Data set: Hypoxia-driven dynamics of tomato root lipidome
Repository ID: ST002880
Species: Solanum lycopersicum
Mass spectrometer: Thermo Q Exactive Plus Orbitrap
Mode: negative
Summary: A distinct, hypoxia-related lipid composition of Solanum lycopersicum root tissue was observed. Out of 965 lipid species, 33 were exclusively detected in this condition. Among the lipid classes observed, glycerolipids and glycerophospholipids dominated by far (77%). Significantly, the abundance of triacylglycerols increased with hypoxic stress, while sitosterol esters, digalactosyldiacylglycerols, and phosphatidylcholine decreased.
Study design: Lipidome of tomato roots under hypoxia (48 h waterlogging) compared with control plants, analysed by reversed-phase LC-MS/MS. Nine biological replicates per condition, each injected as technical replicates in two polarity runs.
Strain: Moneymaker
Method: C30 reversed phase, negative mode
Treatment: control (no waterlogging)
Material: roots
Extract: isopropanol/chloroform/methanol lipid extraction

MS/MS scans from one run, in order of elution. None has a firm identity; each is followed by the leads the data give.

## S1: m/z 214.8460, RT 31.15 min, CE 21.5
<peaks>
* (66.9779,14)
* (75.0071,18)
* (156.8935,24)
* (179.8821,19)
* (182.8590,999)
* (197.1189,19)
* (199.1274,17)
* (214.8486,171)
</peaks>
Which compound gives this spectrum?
Likely inorganic or metal-containing ion. A better scan would help confirm this. The spectrum may be mixed.

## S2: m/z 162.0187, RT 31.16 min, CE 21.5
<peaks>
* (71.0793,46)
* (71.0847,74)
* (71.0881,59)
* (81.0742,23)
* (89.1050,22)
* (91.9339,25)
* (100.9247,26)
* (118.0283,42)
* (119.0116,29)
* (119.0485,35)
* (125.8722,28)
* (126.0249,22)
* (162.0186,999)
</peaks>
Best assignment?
Likely inorganic or metal-containing ion. A better scan would help confirm this.

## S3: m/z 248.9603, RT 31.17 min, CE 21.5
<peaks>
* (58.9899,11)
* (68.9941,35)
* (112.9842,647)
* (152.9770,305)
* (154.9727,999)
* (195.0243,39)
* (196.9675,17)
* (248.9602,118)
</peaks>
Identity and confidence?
Likely inorganic or metal-containing ion.

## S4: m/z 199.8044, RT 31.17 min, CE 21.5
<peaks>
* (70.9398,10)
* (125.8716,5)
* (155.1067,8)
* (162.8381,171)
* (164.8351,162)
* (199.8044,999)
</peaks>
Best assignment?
Likely inorganic or metal-containing ion. A better scan would help confirm this.

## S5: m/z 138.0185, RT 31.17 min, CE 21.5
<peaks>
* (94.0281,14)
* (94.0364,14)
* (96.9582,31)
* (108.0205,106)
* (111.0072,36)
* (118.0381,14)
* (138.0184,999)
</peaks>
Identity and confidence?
Likely inorganic or metal-containing ion. A better scan would help confirm this.

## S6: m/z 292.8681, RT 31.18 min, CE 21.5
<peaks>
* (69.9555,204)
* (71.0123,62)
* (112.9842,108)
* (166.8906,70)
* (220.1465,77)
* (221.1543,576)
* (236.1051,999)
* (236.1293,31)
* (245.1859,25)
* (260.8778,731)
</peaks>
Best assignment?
Likely inorganic or metal-containing ion. A better scan would help confirm this. The spectrum may be mixed.

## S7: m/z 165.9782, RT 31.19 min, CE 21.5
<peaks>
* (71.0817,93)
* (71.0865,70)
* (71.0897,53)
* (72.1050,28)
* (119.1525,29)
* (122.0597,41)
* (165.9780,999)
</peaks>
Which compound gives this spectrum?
Likely inorganic or metal-containing ion. A better scan would help confirm this.

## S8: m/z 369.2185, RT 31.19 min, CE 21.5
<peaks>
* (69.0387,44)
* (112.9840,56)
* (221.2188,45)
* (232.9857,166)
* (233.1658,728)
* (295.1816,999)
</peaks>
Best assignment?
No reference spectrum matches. Ranked ion formulas (unconfirmed): C22H29N2O3- 0.86. The first would be C22H30N2O3 as [M-H]-. Under C22H29N2O3-: fragment formulas: 295.1816 C19H23N2O-, 233.1658 C14H21N2O-.

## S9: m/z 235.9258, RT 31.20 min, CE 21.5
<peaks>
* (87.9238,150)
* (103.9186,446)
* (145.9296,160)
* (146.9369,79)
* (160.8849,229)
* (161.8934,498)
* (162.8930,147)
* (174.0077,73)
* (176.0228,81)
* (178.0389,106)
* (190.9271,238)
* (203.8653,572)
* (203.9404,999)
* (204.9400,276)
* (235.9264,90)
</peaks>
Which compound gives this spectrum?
Likely inorganic or metal-containing ion.

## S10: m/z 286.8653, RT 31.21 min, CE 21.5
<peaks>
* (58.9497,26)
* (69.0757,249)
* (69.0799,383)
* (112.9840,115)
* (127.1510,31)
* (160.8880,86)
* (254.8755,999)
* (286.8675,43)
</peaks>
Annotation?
Likely inorganic or metal-containing ion. A better scan would help confirm this.

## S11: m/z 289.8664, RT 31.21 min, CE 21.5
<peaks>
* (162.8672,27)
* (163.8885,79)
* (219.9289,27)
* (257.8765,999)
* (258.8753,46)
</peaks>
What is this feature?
Likely inorganic or metal-containing ion. A better scan would help confirm this.

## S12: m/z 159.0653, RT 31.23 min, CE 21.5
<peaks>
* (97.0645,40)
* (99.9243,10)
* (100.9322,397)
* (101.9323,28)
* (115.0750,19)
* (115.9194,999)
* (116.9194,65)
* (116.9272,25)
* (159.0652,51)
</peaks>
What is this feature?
Likely inorganic or metal-containing ion. The spectrum may be mixed.

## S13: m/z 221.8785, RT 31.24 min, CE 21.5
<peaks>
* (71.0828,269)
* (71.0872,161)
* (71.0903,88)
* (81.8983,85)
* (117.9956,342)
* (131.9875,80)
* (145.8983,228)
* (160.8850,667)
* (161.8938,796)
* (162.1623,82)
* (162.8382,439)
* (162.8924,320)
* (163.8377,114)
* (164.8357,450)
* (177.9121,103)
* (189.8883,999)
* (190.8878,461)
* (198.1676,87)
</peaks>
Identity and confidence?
Likely inorganic or metal-containing ion.

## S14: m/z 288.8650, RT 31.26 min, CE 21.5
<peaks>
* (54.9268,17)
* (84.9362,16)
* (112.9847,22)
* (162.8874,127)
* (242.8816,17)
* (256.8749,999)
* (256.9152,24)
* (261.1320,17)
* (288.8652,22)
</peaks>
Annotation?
Likely inorganic or metal-containing ion. A better scan would help confirm this.

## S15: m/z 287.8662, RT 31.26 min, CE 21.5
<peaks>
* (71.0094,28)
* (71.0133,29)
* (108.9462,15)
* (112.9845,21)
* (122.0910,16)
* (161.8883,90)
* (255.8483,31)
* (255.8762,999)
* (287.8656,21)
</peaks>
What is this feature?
Likely inorganic or metal-containing ion. A better scan would help confirm this.

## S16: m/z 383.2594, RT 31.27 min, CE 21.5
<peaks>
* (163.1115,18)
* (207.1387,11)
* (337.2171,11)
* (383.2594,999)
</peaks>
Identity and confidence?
Likely formula C25H36O3 ([M-H]-, ion C25H35O3-).
Peak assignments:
- m/z 207.1387 C13H19O2-
- m/z 337.2171 C23H29O2- (C2H6O lost)
- m/z 383.2594 precursor

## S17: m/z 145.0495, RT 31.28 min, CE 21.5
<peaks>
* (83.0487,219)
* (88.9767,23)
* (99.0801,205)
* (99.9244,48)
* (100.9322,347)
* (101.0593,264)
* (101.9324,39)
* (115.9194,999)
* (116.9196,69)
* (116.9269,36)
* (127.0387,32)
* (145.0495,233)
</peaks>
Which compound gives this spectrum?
Likely inorganic or metal-containing ion. A better scan would help confirm this. The spectrum may be mixed.

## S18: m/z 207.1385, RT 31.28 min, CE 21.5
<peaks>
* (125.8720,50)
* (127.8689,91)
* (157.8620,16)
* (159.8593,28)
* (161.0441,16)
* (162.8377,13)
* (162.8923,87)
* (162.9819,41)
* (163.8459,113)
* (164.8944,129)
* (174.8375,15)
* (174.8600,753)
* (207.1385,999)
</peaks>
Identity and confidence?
Likely inorganic or metal-containing ion. The spectrum may be mixed.

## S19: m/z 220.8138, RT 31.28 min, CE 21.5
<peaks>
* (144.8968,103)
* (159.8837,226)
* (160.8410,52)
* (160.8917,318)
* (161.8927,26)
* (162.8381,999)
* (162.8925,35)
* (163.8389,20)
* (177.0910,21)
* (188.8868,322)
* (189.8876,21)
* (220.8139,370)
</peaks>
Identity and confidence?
Likely inorganic or metal-containing ion. The spectrum may be mixed.

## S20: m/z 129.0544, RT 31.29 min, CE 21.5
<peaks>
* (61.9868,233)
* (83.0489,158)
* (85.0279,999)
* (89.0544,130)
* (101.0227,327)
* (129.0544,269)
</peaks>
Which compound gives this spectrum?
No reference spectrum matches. Formula: undetermined. Precursor loses C2H4 to 101.0227. The spectrum may be mixed.

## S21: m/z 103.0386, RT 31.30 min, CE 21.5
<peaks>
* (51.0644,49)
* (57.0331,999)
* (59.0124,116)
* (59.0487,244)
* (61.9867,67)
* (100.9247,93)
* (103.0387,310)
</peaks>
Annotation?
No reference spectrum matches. Formula: undetermined. Precursor loses CO2 to 59.0487, CH2O2 to 57.0331.

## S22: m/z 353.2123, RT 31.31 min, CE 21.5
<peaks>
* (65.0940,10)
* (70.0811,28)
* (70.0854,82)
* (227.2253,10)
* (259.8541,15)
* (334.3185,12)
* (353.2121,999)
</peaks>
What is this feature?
Best ion formula, uncertain: C23H29O3-. A better scan would help confirm this.

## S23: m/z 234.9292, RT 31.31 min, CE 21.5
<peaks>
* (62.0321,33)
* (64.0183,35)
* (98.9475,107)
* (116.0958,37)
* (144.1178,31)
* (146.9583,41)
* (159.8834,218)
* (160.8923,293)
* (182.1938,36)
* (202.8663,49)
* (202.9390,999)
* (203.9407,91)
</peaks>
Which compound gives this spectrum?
Likely inorganic or metal-containing ion.

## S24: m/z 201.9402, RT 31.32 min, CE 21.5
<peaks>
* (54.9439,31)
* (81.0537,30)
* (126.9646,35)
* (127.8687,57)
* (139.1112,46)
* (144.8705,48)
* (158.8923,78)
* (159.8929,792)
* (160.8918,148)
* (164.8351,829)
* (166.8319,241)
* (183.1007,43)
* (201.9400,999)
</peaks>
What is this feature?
Likely inorganic or metal-containing ion. The spectrum may be mixed.

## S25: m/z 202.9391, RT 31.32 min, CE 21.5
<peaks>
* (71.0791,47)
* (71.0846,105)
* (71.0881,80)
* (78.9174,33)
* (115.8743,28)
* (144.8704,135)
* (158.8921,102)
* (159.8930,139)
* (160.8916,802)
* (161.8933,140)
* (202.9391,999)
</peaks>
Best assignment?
Likely inorganic or metal-containing ion.
